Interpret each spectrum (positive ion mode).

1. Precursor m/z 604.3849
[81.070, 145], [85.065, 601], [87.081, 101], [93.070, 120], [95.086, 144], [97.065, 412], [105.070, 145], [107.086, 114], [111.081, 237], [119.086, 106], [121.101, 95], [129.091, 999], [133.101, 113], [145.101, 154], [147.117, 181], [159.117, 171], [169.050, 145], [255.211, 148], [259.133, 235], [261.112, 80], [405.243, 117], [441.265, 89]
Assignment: Tentatively Tetronomycin, C=C1OC(=O)C(C(=O)C(C)C2C(C)CCCC2C=C(CO)C2OC(C=CCC3CCC(C(C)OC)O3)CCC2C)=C1O (C34H50O8, [M+NH4]+). Estimated probability 0.65. Observed at 5.6 min.
Peaks: 441.265 = C27H37O5+ | 261.112 = C15H17O4+ | 259.133 = C16H19O3+ | 255.211 = C19H27+ | 169.050 = C8H9O4+ | 159.117 = C12H15+ | 147.117 = C11H15+ | 145.101 = C11H13+ | 133.101 = C10H13+ | 129.091 = C7H13O2+ | 121.101 = C9H13+ | 119.086 = C9H11+ | 111.081 = C7H11O+ | 107.086 = C8H11+ | 105.070 = C8H9+ | 97.065 = C6H9O+ | 95.086 = C7H11+ | 93.070 = C7H9+ | 87.081 = C5H11O+ | 85.065 = C5H9O+ | 81.070 = C6H9+
Ranked candidates for C34H50O8 [M+NH4]+: Tetronomycin, C=C1OC(=O)C(C(=O)C(C)C2C(C)CCCC2C=C(CO)C2OC(C=CCC3CCC(C(C)OC)O3)CCC2C)=C1O 0.65 | not listed 0.35

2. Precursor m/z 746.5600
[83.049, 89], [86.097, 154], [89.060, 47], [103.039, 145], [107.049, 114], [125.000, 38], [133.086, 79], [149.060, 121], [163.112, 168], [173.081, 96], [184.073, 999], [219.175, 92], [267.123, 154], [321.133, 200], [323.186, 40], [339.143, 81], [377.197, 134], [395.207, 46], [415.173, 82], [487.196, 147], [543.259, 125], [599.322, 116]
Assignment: Low-mass fragments fit 163.112 C11H15O+, 107.049 C7H7O+, 103.039 C4H7O3+, 86.097 C5H12N+, 83.049 C5H7O+. Observed at 5.5 min.

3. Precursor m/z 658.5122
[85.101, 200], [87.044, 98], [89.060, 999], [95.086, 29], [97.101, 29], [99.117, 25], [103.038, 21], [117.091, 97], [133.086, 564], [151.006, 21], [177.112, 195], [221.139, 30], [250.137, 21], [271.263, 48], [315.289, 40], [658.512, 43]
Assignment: [M+NH4]+ of C33H68O11; a weak lead is C13-Alcohol-10-ethoxylate, CCCCCCCCCCCCCOCCOCCOCCOCCOCCOCCOCCOCCOCCOCCO or something close to it. Likely class: Organooxygen compounds. Estimated probability 0.52. Observed at 5.6 min.
Peaks: 658.512 = precursor | 271.263 = C17H35O2+ | 177.112 = C8H17O4+ | 133.086 = C6H13O3+ | 117.091 = C6H13O2+ | 89.060 = C4H9O2+ | 87.044 = C4H7O2+ | 85.101 = C6H13+
Ranked candidates for C33H68O11 [M+NH4]+: C13-Alcohol-10-ethoxylate, CCCCCCCCCCCCCOCCOCCOCCOCCOCCOCCOCCOCCOCCOCCO 0.41 | CC(C)CCCCCCCCCCOCCOCCOCCOCCOCCOCCOCCOCCOCCOCCO 0.05 | not listed 0.54

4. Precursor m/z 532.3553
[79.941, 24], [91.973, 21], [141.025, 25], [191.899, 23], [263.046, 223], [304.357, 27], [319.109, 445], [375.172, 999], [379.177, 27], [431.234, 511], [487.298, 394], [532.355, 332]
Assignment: Neutral losses: C2H7N to 487.298. Ranked ion formulas (unconfirmed): C31H51NO4P+ 0.86. If right, neutral C31H50NO4P, [M+H]+. If C31H51NO4P+: main product ions: 487.298 C29H44O4P+, 431.234 C25H36O4P+, 375.172 C21H28O4P+, 319.109 C17H20O4P+, 263.046 C13H12O4P+. Observed at 6.4 min.

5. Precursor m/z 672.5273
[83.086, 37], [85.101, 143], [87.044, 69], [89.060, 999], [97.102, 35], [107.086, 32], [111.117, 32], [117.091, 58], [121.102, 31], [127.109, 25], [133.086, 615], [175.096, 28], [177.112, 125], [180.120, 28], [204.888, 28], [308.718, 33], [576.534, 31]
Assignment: [M+NH4]+ of C34H70O11; a weak lead is CCCCCCCCCCCCCCOCCOCCOCCOCCOCCOCCOCCOCCOCCOCCO or something close to it. Estimated probability 0.57. Observed at 5.7 min.
Peaks: 177.112 = C8H17O4+ | 133.086 = C6H13O3+ | 117.091 = C6H13O2+ | 89.060 = C4H9O2+ | 87.044 = C4H7O2+ | 85.101 = C6H13+
Ranked candidates for C34H70O11 [M+NH4]+: CCCCCCCCCCCCCCOCCOCCOCCOCCOCCOCCOCCOCCOCCOCCO 0.57 | not listed 0.43

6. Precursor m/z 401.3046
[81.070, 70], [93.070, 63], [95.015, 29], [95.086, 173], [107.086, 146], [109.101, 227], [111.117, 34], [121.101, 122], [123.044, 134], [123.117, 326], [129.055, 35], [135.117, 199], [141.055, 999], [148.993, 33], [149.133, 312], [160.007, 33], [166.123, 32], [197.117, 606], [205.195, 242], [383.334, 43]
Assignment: Likely formula C26H40O3 ([M+H]+, ion C26H41O3+). Likely class: Prenol lipids. Estimated probability 0.85. Observed at 5.9 min.
Peaks: 205.195 = C15H25+ | 197.117 = C11H17O3+ | 149.133 = C11H17+ | 141.055 = C7H9O3+ | 135.117 = C10H15+ | 123.117 = C9H15+ | 123.044 = C7H7O2+ | 121.101 = C9H13+ | 109.101 = C8H13+ | 107.086 = C8H11+ | 95.086 = C7H11+ | 93.070 = C7H9+ | 81.070 = C6H9+

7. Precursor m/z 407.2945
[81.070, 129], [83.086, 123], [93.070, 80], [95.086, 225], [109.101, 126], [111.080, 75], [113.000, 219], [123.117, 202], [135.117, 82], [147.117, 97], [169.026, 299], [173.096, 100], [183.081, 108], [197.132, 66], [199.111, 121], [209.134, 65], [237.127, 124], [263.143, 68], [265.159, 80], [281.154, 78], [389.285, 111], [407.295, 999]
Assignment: Neutral losses: H2O to 389.285. Low-mass fragments fit 147.117 C11H15+, 135.117 C10H15+, 123.117 C9H15+, 109.101 C8H13+, 95.086 C7H11+, 93.070 C7H9+, 83.086 C6H11+, 81.070 C6H9+. Observed at 5.7 min.

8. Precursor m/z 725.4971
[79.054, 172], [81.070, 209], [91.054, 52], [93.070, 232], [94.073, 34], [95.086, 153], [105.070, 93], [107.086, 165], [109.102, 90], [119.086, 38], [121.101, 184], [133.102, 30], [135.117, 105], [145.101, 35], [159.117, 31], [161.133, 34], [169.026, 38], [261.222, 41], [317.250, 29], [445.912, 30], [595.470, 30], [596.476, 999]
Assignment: Best ion formula, uncertain: C40H71NO8P+. What was isolated is the M+1 isotope of that ion. Estimated probability 0.71. Observed at 6.1 min.

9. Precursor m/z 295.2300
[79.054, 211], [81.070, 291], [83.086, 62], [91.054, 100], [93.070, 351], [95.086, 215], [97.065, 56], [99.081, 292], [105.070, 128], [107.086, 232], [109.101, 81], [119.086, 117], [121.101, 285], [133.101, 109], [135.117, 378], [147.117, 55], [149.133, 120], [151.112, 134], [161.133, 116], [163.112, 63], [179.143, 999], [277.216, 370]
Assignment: Low-mass fragments fit 95.086 C7H11+, 93.070 C7H9+, 91.054 C7H7+, 83.086 C6H11+, 81.070 C6H9+, 79.054 C6H7+. Observed at 5.2 min.

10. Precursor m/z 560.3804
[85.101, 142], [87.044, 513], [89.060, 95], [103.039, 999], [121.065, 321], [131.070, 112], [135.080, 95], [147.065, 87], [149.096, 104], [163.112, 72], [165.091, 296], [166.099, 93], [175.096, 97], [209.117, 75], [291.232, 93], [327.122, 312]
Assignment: Tentatively CCCCCCCCCc1ccc(OCCOCCOCCOCCOCCOCCOCC(=O)O)cc1 (C29H50O9, [M+NH4]+). Estimated probability 0.66. Observed at 5.4 min.
Peaks: 291.232 = C19H31O2+ | 209.117 = C12H17O3+ | 175.096 = C8H15O4+ | 165.091 = C10H13O2+ | 163.112 = C11H15O+ | 149.096 = C10H13O+ | 147.065 = C6H11O4+ | 135.080 = C9H11O+ | 131.070 = C6H11O3+ | 121.065 = C8H9O+ | 103.039 = C4H7O3+ | 89.060 = C4H9O2+ | 87.044 = C4H7O2+ | 85.101 = C6H13+
Ranked candidates for C29H50O9 [M+NH4]+: CCCCCCCCCc1ccc(OCCOCCOCCOCCOCCOCCOCC(=O)O)cc1 0.66 | CCC(C)CCC(CC)c1ccc(OCCOCCOCCOCCOCCOCCOCC(=O)O)cc1 0.03 | not listed 0.31

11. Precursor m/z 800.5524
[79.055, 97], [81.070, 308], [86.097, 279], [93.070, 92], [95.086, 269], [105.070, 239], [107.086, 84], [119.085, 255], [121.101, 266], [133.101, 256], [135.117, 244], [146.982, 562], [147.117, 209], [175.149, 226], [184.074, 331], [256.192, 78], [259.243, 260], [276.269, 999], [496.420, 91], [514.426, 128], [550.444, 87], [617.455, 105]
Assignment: Low-mass fragments fit 147.117 C11H15+, 135.117 C10H15+, 133.101 C10H13+, 121.101 C9H13+, 119.085 C9H11+, 107.086 C8H11+, 105.070 C8H9+, 95.086 C7H11+, 93.070 C7H9+, 86.097 C5H12N+, 81.070 C6H9+, 79.055 C6H7+. Observed at 5.4 min.

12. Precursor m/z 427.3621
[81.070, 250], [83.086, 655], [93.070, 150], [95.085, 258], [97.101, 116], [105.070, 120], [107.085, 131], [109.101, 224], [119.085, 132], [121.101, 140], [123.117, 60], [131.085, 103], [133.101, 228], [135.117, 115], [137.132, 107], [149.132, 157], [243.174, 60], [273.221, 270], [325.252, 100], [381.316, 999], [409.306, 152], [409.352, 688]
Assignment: Neutral losses: H2O to 409.352. Low-mass fragments fit 149.132 C11H17+, 137.132 C10H17+, 135.117 C10H15+, 133.101 C10H13+, 131.085 C10H11+, 123.117 C9H15+, 121.101 C9H13+, 119.085 C9H11+, 109.101 C8H13+, 107.085 C8H11+, 105.070 C8H9+, 97.101 C7H13+, 95.085 C7H11+, 93.070 C7H9+, 83.086 C6H11+, 81.070 C6H9+. Observed at 5.6 min.

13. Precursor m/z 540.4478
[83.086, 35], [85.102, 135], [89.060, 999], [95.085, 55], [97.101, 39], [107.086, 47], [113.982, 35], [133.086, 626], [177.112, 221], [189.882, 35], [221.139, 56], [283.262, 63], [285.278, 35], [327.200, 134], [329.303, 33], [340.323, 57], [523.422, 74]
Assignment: [M+NH4]+ of C28H58O8; a weak lead is CCCCCCCCCCCCCCOCCOCCOCCOCCOCCOCCOCCO or something close to it. Likely class: Organooxygen compounds. Estimated probability 0.53. Observed at 5.7 min.
Peaks: 523.422 = C28H59O8+ | 327.200 = C14H31O8+ | 283.262 = C18H35O2+ | 107.086 = C8H11+ | 95.085 = C7H11+ | 85.102 = C6H13+
Ranked candidates for C28H58O8 [M+NH4]+: CCCCCCCCCCCCCCOCCOCCOCCOCCOCCOCCOCCO 0.53 | not listed 0.47

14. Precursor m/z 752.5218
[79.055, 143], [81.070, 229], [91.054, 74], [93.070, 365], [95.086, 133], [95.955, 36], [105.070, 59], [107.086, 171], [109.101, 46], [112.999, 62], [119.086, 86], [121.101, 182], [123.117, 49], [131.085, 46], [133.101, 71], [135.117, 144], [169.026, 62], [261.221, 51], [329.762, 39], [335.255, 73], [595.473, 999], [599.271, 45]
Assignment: [M+NH4]+ of C42H71O8P; a weak lead is CCC=CCC=CCC=CCC=CCCCCC(=O)OC(COC(=O)CCCCCCCC=CCC=CCCCCCC)COP(=O)(O)OCC or something close to it. Estimated probability 0.52. Observed at 6.0 min.
Peaks: 261.221 = C18H29O+ | 169.026 = C4H10O5P+ | 135.117 = C10H15+ | 133.101 = C10H13+ | 131.085 = C10H11+ | 123.117 = C9H15+ | 121.101 = C9H13+ | 119.086 = C9H11+ | 112.999 = CH6O4P+ | 109.101 = C8H13+ | 107.086 = C8H11+ | 105.070 = C8H9+ | 95.086 = C7H11+ | 93.070 = C7H9+ | 91.054 = C7H7+ | 81.070 = C6H9+ | 79.055 = C6H7+

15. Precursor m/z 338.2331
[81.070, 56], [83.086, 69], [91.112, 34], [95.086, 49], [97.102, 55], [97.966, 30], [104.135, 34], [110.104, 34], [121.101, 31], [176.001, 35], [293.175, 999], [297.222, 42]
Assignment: Best ion formula, uncertain: C19H32NO4+. The call may need more than this one scan. Estimated probability 0.62. Observed at 5.3 min.
Peaks: 293.175 = C17H25O4+ | 97.102 = C7H13+ | 95.086 = C7H11+ | 83.086 = C6H11+ | 81.070 = C6H9+

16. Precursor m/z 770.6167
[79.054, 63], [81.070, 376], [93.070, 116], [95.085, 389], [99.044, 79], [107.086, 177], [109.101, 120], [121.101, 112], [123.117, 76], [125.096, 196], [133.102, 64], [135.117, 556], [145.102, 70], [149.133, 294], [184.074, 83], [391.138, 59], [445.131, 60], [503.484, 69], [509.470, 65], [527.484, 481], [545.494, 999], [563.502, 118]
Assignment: Low-mass fragments fit 149.133 C11H17+, 145.102 C11H13+, 135.117 C10H15+, 133.102 C10H13+, 123.117 C9H15+, 121.101 C9H13+, 109.101 C8H13+, 107.086 C8H11+, 99.044 C5H7O2+, 95.085 C7H11+, 93.070 C7H9+, 81.070 C6H9+, 79.054 C6H7+. Observed at 5.8 min.

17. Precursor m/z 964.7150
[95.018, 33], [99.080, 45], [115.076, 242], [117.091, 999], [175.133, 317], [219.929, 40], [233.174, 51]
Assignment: Likely CC(O)COC(C)COC(C)COC(C)COC(C)COC(C)COC(C)COC(C)COC(C)COC(C)COC(C)COC(C)COC(C)COC(C)COC(C)COC(C)CO (C48H98O17, [M+NH4]+). Likely class: Organooxygen compounds. Estimated probability 0.75. Observed at 5.4 min.
Peaks: 233.174 = C12H25O4+ | 175.133 = C9H19O3+ | 117.091 = C6H13O2+ | 115.076 = C6H11O2+ | 99.080 = C6H11O+
Ranked candidates for C48H98O17 [M+NH4]+: CC(O)COC(C)COC(C)COC(C)COC(C)COC(C)COC(C)COC(C)COC(C)COC(C)COC(C)COC(C)COC(C)COC(C)COC(C)COC(C)CO 0.75 | not listed 0.25

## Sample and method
Species: Cucumis melo
Mass spectrometer: q-exactive
Sample metadata: material: root; time: 45 days plant; treatment: seed bacterization with Bacillus subtilis 3610
Title: Bacterized plants 2 - control and 3610
Tags: Bacillus, melon
